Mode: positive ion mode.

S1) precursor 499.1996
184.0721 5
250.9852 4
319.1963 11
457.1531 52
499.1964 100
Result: Best ion formula, uncertain: C22H38NaO7P2+. This ion alone may not settle the call. Eluted at 1.9 min.
Annotated peaks: m/z 457.1531 C19H32NaO7P2+ loss of C3H6; m/z 499.1964 precursor

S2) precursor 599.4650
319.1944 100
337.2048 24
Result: Best ion formula, uncertain: C36H64NaO5+. This ion alone may not settle the call. Some main peaks are unassigned, so the spectrum may be mixed. Eluted at 1.9 min.

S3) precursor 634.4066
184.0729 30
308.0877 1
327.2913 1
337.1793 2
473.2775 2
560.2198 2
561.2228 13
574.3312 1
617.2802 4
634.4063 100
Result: Best ion formula, uncertain: C32H61NO9P+. Likely class: Glycerophospholipids. Eluted at 1.9 min.
Annotated peaks: m/z 184.0729 C5H15NO4P+; m/z 308.0877 C11H19NO7P+; m/z 327.2913 C20H39O3+; m/z 634.4063 precursor

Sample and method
Sample origin: Homo sapiens
Study design: Plasma lipidomics of patients with metabolic syndrome across several clinic visits, compared with control subjects. Pooled plasma, experiment pools and lipid standards serve as quality controls.
Run details: clinical group: metabolic syndrome; time: visit 4; material: plasma
Title: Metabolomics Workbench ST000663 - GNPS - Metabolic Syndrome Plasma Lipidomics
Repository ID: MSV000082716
